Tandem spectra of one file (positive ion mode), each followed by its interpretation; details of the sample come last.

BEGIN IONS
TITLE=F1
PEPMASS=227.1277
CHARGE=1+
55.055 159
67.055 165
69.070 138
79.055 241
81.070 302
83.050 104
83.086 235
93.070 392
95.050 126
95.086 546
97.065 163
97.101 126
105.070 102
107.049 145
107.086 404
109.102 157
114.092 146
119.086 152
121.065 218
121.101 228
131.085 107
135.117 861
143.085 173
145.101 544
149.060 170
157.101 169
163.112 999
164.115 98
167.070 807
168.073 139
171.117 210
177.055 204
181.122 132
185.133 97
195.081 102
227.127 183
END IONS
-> Fragments with one fitting formula: 119.086 C9H11+, 109.102 C8H13+, 107.086 C8H11+, 105.070 C8H9+, 97.101 C7H13+, 95.086 C7H11+, 93.070 C7H9+, 83.086 C6H11+, 81.070 C6H9+, 79.055 C6H7+, 69.070 C5H9+, 67.055 C5H7+, 55.055 C4H7+. Formula: undetermined. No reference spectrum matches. RT 3.0 min.

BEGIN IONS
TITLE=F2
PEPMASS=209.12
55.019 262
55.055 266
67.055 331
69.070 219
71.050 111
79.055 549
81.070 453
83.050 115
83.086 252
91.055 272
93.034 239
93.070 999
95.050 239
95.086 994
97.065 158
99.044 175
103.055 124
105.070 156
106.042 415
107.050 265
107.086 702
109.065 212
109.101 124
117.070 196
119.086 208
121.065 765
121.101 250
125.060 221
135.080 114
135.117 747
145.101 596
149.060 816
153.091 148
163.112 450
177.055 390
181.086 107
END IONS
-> Formula: undetermined. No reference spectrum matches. RT 3.0 min.

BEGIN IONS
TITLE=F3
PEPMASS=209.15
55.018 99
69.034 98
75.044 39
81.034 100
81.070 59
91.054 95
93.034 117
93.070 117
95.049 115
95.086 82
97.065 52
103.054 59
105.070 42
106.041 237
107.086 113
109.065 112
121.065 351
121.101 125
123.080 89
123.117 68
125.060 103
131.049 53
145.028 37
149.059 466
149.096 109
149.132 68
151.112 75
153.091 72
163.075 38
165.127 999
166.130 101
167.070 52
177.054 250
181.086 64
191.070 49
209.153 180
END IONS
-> Formula: undetermined. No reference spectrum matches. RT 2.8 min.

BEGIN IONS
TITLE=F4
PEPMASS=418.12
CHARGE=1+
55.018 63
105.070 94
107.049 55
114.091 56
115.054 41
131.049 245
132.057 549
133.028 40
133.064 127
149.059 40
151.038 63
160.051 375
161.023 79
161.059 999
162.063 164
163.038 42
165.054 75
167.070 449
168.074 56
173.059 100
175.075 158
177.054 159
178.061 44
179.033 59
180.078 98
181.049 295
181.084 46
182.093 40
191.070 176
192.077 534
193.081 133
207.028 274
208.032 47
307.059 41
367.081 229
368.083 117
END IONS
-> Tentatively Cleomiscosin C, COc1cc(C2Oc3c(OC)cc4ccc(=O)oc4c3OC2CO)cc(OC)c1O or a related isomer (C21H20O9, [M+H]+). What was isolated is the M+1 isotope of that ion. (p = 0.51). RT 2.9 min.

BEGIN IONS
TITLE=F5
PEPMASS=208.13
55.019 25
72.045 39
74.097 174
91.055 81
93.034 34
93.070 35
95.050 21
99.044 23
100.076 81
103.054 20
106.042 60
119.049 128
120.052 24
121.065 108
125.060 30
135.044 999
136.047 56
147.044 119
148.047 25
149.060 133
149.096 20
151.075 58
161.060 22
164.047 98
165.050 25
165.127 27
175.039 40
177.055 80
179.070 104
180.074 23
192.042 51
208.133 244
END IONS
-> Fragments with one fitting formula: 74.097 C4H12N+. Formula: undetermined. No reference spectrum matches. RT 2.9 min.

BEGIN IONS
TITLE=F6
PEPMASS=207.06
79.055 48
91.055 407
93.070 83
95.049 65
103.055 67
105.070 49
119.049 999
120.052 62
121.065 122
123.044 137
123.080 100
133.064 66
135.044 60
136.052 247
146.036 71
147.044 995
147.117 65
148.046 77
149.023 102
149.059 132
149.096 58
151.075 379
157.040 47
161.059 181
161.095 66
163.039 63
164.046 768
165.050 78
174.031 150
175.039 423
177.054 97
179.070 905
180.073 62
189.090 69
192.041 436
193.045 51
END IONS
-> Reads as calcium adduct ion (CaC6H17NO2S+). (p = 0.62). RT 2.8 min.

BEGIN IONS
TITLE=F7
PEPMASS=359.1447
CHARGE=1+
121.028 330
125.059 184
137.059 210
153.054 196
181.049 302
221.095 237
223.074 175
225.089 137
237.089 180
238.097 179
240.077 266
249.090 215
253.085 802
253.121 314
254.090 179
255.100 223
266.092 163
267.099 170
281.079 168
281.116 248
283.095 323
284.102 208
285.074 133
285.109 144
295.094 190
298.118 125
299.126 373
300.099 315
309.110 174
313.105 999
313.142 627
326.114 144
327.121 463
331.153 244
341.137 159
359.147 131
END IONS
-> Formula: undetermined. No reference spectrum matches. RT 2.9 min.

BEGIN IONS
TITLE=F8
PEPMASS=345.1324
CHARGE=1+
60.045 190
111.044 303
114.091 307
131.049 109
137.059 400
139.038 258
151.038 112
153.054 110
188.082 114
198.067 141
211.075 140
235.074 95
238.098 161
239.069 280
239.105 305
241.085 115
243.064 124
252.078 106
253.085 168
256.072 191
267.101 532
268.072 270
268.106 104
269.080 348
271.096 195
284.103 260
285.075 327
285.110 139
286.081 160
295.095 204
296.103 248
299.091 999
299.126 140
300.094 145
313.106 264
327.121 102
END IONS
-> Fragments with one fitting formula: 60.045 C2H6NO+. Formula: undetermined. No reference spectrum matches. RT 2.9 min.

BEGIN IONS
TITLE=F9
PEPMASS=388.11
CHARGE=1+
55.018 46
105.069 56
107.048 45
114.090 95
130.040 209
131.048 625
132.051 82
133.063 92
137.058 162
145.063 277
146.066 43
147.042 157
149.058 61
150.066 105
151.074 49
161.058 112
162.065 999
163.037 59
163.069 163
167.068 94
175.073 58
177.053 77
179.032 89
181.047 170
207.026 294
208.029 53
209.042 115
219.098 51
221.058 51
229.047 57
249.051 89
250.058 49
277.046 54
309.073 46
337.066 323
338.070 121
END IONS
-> Ion formula probably C20H19O8+. What was isolated is the M+1 isotope of that ion. RT 2.9 min.

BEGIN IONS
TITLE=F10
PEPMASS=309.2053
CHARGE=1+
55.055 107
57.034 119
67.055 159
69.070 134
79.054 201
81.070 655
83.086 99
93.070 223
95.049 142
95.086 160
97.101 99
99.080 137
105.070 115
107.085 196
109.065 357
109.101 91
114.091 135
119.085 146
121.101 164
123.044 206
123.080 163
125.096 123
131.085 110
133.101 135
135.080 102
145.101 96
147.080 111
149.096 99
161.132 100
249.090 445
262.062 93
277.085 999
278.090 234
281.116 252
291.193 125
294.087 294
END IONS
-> Fragments with one fitting formula: 109.101 C8H13+, 107.085 C8H11+, 97.101 C7H13+, 95.086 C7H11+, 93.070 C7H9+, 83.086 C6H11+, 81.070 C6H9+, 79.054 C6H7+, 69.070 C5H9+, 67.055 C5H7+, 57.034 C3H5O+, 55.055 C4H7+. Formula: undetermined. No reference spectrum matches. RT 2.9 min.

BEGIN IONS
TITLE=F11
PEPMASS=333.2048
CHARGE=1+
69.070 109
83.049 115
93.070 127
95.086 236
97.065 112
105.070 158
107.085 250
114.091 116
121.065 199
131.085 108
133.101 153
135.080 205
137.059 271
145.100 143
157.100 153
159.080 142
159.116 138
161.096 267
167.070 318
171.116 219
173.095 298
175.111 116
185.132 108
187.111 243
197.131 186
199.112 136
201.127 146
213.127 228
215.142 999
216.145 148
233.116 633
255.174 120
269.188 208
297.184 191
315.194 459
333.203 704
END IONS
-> Fragments with one fitting formula: 95.086 C7H11+, 93.070 C7H9+, 69.070 C5H9+. Formula: undetermined. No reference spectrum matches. RT 2.9 min.

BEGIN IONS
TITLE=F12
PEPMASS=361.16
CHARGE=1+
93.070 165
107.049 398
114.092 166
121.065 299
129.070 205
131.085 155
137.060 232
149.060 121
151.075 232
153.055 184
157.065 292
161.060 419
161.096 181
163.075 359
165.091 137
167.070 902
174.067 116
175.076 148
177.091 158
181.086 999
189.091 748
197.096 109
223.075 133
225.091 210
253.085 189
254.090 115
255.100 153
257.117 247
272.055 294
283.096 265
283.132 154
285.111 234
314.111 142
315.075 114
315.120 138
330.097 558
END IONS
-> Reads as calcium adduct ion (CaC15H31NO4S+). (p = 0.52). RT 2.9 min.

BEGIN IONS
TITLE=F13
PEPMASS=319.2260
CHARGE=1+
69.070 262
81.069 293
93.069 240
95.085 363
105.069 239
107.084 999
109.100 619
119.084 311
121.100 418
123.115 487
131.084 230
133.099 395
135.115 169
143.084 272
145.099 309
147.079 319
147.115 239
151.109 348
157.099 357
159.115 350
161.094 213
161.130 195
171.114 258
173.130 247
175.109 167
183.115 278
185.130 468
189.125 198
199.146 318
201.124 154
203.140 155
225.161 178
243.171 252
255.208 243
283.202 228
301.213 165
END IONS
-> Fragments with one fitting formula: 69.070 C5H9+. Formula: undetermined. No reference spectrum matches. RT 2.9 min.

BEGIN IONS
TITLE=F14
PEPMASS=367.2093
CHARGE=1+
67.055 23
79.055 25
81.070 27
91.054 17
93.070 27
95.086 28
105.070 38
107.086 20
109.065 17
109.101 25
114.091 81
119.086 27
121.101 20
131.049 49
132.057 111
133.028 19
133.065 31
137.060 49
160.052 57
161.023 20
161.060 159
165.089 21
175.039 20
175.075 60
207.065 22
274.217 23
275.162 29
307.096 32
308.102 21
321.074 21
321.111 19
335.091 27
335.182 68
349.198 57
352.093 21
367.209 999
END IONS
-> Fragments with one fitting formula: 119.086 C9H11+, 109.101 C8H13+, 107.086 C8H11+, 105.070 C8H9+, 95.086 C7H11+, 93.070 C7H9+, 91.054 C7H7+, 81.070 C6H9+, 79.055 C6H7+, 67.055 C5H7+. Formula: undetermined. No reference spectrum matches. RT 2.9 min.

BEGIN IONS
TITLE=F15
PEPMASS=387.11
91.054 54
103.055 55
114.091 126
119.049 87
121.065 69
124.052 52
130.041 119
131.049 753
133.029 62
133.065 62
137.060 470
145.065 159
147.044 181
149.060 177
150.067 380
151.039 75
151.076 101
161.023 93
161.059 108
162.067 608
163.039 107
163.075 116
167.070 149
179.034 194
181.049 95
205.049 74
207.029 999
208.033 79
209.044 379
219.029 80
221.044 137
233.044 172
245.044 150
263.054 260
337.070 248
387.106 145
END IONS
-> Fragments with one fitting formula: 103.055 C8H7+, 91.054 C7H7+. Formula: undetermined. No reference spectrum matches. RT 2.8 min.

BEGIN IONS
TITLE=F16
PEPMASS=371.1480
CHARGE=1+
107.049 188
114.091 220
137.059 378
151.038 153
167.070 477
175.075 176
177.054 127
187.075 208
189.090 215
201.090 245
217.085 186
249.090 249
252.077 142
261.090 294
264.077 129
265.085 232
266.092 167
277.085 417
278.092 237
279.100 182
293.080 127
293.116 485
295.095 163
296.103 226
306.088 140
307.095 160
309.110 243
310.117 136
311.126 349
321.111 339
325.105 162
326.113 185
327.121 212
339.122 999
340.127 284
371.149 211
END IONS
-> Formula: undetermined. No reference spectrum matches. RT 2.9 min.

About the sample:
Organism: Euphorbiaceae
MS platform: Q-Exactive Plus
Preparation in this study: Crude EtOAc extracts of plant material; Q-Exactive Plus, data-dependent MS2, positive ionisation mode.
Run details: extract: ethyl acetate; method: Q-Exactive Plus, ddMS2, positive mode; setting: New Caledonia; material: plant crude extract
Data set: New Caledonian Euphorbiaceae part1
